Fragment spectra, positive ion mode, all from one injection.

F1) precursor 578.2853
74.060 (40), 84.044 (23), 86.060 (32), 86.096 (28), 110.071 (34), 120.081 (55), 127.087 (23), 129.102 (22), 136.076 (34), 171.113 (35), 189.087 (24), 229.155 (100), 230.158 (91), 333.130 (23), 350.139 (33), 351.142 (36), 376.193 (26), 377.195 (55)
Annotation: Ion C24H44N5O9S+, likely [M+H]+ of C24H43N5O9S; structure open. This scan alone may not settle the call. It comes off at 2.9 min.
Peak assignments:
  74.060 C3H8NO+
  84.044 C4H6NO+
  86.060 C4H8NO+
  86.096 C5H12N+
  110.071 C5H8N3+
  120.081 C8H10N+
  127.087 C6H11N2O+
  129.102 C6H13N2O+
  136.076 C8H10NO+
  171.113 C8H15N2O2+
  189.087 C7H13N2O4+
  229.155 C11H21N2O3+
  333.130 C13H21N2O8+
  376.193 C21H30NO3S+
  377.195 C21H29O6+

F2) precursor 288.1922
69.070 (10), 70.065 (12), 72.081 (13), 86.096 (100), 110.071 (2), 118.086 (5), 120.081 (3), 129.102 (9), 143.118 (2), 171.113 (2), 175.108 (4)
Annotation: [M+H]+ of C13H25N3O4; a weak lead is Ile-Gly-Val, CCC(C)C(N)C(=O)NCC(=O)NC(C(=O)O)C(C)C or something close to it. Class: Polypeptides. It comes off at 3.0 min.
Chance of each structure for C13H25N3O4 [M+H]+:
  Ile-Gly-Val, CCC(C)C(N)C(=O)NCC(=O)NC(C(=O)O)C(C)C 56%
  Leu-Gly-Val, CC(C)CC(N)C(=O)NCC(=O)NC(C(=O)O)C(C)C 6%
  not listed 38%
Peak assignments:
  69.070 C5H9+
  70.065 C4H8N+
  72.081 C4H10N+
  86.096 C5H12N+
  118.086 C5H12NO2+
  129.102 C6H13N2O+
  175.108 C7H15N2O3+

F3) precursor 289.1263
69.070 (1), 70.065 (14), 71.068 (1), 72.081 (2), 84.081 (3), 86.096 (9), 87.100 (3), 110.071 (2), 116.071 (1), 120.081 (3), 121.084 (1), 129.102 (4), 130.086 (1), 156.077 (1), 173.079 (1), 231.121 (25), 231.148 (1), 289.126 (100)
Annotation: By mass alone: 130.086 C6H12NO2+, 129.102 C6H13N2O+, 120.081 C8H10N+, 110.071 C5H8N3+, 86.096 C5H12N+, 84.081 C5H10N+, 72.081 C4H10N+, 70.065 C4H8N+. Formula: undetermined. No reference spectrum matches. It comes off at 3.0 min.

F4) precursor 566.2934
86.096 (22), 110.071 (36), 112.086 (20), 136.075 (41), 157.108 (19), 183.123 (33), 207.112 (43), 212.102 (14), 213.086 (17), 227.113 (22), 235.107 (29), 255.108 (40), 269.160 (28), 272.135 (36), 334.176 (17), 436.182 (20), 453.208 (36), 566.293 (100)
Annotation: Best ion formula, uncertain: C25H40N7O8+. It comes off at 3.0 min.
Chance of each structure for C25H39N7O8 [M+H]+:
  COC(=O)C(Cc1ccc(O)cc1)NC(=O)C(NC(=O)C(CCCN=C(N)N)NC(=O)C(N)CC(=O)O)C(C)C 15%
  not listed 85%
Peak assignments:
  86.096 C5H12N+
  110.071 C5H8N3+
  112.086 C5H10N3+
  136.075 C8H10NO+
  157.108 C6H13N4O+
  183.123 C8H15N4O+
  207.112 C11H15N2O2+
  212.102 C9H14N3O3+
  213.086 C9H13N2O4+
  235.107 C12H15N2O3+
  334.176 C17H24N3O4+
  436.182 C19H26N5O7+
  453.208 C19H29N6O7+
  566.293 C25H40N7O8+ (precursor)

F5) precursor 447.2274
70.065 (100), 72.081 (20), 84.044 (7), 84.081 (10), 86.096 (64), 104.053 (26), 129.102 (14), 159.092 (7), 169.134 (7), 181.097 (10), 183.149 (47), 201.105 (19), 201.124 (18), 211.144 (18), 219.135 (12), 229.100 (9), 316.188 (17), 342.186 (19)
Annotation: Ion C19H35N4O6S+, likely [M+H]+ of C19H34N4O6S; structure open. It comes off at 2.9 min.
Peak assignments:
  70.065 C4H8N+
  72.081 C4H10N+
  84.044 C4H6NO+
  84.081 C5H10N+
  86.096 C5H12N+
  104.053 C4H10NS+
  129.102 C6H13N2O+
  159.092 C10H11N2+
  169.134 C9H17N2O+
  181.097 C9H13N2O2+
  183.149 C10H19N2O+
  201.105 C9H17N2OS+
  201.124 C9H17N2O3+
  211.144 C11H19N2O2+
  219.135 C9H19N2O4+

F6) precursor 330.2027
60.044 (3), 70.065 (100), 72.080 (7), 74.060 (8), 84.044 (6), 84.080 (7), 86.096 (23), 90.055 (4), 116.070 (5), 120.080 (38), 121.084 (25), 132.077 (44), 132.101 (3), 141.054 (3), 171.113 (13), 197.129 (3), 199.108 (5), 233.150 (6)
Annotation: [M+H]+ of C15H27N3O5; a weak lead is Ile-Thr-Pro, CCC(C)C(N)C(=O)NC(C(=O)N1CCCC1C(=O)O)C(C)O or something close to it. Class: Carboxylic acids and derivatives. It comes off at 2.9 min.
Peak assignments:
  70.065 C4H8N+
  72.080 C4H10N+
  74.060 C3H8NO+
  84.044 C4H6NO+
  84.080 C5H10N+
  86.096 C5H12N+
  90.055 C3H8NO2+
  116.070 C5H10NO2+
  120.080 C8H10N+
  132.077 C4H10N3O2+
  171.113 C8H15N2O2+
  199.108 C9H15N2O3+
  233.150 C10H21N2O4+ loss of C5H7NO

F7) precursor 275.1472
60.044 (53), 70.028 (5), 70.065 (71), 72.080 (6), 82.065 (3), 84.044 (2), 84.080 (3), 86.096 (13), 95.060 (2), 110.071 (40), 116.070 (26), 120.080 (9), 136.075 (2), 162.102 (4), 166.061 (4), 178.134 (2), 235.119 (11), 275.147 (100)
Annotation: By mass alone: 162.102 C9H12N3+, 120.080 C8H10N+, 116.070 C5H10NO2+, 110.071 C5H8N3+, 86.096 C5H12N+, 72.080 C4H10N+, 70.065 C4H8N+, 70.028 C3H4NO+, 60.044 C2H6NO+. Formula: undetermined. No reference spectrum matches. It comes off at 2.9 min.

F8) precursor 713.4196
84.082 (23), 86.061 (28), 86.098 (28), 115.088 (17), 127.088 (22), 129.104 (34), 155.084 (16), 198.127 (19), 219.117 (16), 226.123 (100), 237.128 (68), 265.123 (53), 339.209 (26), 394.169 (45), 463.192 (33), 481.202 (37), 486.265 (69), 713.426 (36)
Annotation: Best ion formula, uncertain: C32H57N8O10+. This ion alone may not settle the call. It comes off at 2.9 min.
Peak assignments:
  198.127 C14H16N+
  219.117 C17H15+
  226.123 C15H16NO+
  237.128 C17H17O+
  265.123 C18H17O2+
  339.209 C10H27N8O5+
  463.192 C17H29N5O10+•
  713.426 C32H57N8O10+ (precursor)

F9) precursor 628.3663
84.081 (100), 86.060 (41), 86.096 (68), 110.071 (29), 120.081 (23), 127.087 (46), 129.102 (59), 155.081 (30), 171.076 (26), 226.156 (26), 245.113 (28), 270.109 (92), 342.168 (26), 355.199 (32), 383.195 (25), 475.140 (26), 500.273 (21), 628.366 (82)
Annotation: By mass alone: 171.076 C7H11N2O3+, 155.081 C7H11N2O2+, 129.102 C6H13N2O+, 127.087 C6H11N2O+, 120.081 C8H10N+, 110.071 C5H8N3+, 86.096 C5H12N+, 86.060 C4H8NO+, 84.081 C5H10N+. Formula: undetermined. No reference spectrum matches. It comes off at 2.9 min.

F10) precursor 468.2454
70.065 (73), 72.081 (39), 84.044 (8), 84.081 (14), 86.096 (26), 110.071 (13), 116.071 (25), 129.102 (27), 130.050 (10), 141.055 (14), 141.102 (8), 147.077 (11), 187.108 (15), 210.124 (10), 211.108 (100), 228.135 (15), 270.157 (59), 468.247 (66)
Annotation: Best ion formula, uncertain: C21H34N5O7+. It comes off at 3.0 min.
Peak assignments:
  70.065 C4H8N+
  72.081 C4H10N+
  84.044 C4H6NO+
  84.081 C5H10N+
  86.096 C5H12N+
  110.071 C5H8N3+
  116.071 C5H10NO2+
  129.102 C6H13N2O+
  130.050 C5H8NO3+
  141.055 C7H9O3+
  141.102 C7H13N2O+
  147.077 C5H11N2O3+
  187.108 C8H15N2O3+
  210.124 C10H16N3O2+
  211.108 C10H15N2O3+
  228.135 C10H18N3O3+
  468.247 C21H34N5O7+ (precursor)

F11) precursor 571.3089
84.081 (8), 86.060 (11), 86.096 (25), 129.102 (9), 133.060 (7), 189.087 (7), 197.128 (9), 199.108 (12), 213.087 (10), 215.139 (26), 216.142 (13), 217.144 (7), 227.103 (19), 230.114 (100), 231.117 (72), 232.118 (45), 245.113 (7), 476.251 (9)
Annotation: [M+H]+ of C25H42N6O9; a weak lead is CCC(C)C(NC(=O)C(N)CCC(=O)O)C(=O)NC(C(=O)N1CCCC1C(=O)NC(CC(N)=O)C(=O)O)C(C)C or something close to it. This scan alone may not settle the call. It comes off at 2.9 min.
Chance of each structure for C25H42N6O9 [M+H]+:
  CCC(C)C(NC(=O)C(N)CCC(=O)O)C(=O)NC(C(=O)N1CCCC1C(=O)NC(CC(N)=O)C(=O)O)C(C)C 22%
  not listed 78%
Peak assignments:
  84.081 C5H10N+
  86.060 C4H8NO+
  86.096 C5H12N+
  129.102 C6H13N2O+
  133.060 C4H9N2O3+
  189.087 C7H13N2O4+
  197.128 C10H17N2O2+
  199.108 C9H15N2O3+
  213.087 C9H13N2O4+
  215.139 C10H19N2O3+
  230.114 C9H16N3O4+
  231.117 C18H15+
  245.113 C10H17N2O5+
  476.251 C23H34N5O6+ loss of C2H9NO3

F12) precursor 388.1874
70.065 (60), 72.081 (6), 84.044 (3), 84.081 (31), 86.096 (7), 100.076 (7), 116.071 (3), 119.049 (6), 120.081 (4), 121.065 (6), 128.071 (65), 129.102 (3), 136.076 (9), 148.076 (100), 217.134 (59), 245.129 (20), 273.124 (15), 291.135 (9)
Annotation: Best ion formula, uncertain: C20H26N3O5+. It comes off at 3.0 min.
Peak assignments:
  70.065 C4H8N+
  72.081 C4H10N+
  84.081 C5H10N+
  86.096 C5H12N+
  100.076 C5H10NO+
  119.049 C8H7O+
  121.065 C8H9O+
  128.071 C6H10NO2+
  136.076 C8H10NO+
  148.076 C9H10NO+
  217.134 C13H17N2O+
  245.129 C14H17N2O2+
  273.124 C15H17N2O3+

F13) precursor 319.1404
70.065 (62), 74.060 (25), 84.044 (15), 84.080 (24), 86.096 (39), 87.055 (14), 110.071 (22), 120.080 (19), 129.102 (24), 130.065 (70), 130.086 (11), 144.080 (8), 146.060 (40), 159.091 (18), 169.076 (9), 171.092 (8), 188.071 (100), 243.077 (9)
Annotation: [M+H]+ of C15H18N4O4; probably Asn-Trp, NC(=O)CC(N)C(=O)NC(Cc1c[nH]c2ccccc12)C(=O)O or a near isomer. It comes off at 2.9 min.
Chance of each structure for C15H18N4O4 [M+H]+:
  Asn-Trp, NC(=O)CC(N)C(=O)NC(Cc1c[nH]c2ccccc12)C(=O)O 72%
  not listed 28%
Peak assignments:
  70.065 C4H8N+
  74.060 C3H8NO+
  84.044 C4H6NO+
  84.080 C5H10N+
  86.096 C5H12N+
  87.055 C3H7N2O+
  110.071 C5H8N3+
  120.080 C8H10N+
  129.102 C6H13N2O+
  130.065 C9H8N+
  130.086 C6H12NO2+
  144.080 C10H10N+
  146.060 C9H8NO+
  159.091 C10H11N2+
  169.076 C11H9N2+
  171.092 C11H11N2+
  188.071 C11H10NO2+
  243.077 C13H11N2O3+ loss of C2H8N2O

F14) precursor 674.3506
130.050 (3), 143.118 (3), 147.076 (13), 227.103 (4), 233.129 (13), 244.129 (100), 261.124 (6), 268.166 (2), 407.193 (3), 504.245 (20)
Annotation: [M+H]+ of C32H47N7O9; a weak lead is CC(N)C(=O)NC(C(=O)N1CCCC1C(=O)NC(Cc1ccc(O)cc1)C(=O)N1CCCC1C(=O)NC(CCC(N)=O)C(=O)O)C(C)C or something close to it. It comes off at 3.0 min.
Chance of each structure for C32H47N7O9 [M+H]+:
  CC(N)C(=O)NC(C(=O)N1CCCC1C(=O)NC(Cc1ccc(O)cc1)C(=O)N1CCCC1C(=O)NC(CCC(N)=O)C(=O)O)C(C)C 52%
  not listed 48%
Peak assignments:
  147.076 C5H11N2O3+
  233.129 C13H17N2O2+
  261.124 C14H17N2O3+
  504.245 C24H34N5O7+

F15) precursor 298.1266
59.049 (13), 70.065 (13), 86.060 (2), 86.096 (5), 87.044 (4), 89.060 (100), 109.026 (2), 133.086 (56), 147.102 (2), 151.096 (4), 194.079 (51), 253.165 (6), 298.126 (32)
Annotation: Ion C12H21NNaO6+, likely [M+Na]+ of C12H21NO6; structure open. This ion alone may not settle the call. It comes off at 2.9 min.
Peak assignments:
  59.049 C3H7O+
  70.065 C4H8N+
  86.096 C5H12N+
  87.044 C4H7O2+
  89.060 C4H9O2+
  151.096 C6H15O4+
  194.079 C8H13NNaO3+
  298.126 C12H21NNaO6+ (precursor)

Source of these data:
Source: Burkholderia
Acquired on: Orbitrap ID-X
Method: Orbitrap ID-X LC-MS/MS
Extract: XAD resin
Medium: M20
Project: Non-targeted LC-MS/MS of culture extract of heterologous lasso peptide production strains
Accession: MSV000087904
